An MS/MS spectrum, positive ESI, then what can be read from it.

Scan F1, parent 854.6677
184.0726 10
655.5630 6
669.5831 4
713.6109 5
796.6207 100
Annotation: Tentative composition C47H94NNaO8P+. This ion alone may not settle the call. Eluted at 418 s.

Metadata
Source: Mus musculus
Study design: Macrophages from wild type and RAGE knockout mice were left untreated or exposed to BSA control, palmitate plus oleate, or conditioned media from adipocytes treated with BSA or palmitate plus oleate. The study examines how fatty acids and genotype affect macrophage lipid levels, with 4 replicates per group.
Material: macrophages
Genotype: RAGE knockout
Method: QTOF positive mode
Title: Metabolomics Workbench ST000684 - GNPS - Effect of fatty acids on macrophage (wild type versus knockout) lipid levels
Keywords: Metabolomics Workbench, ST000684, MS analysis
MassIVE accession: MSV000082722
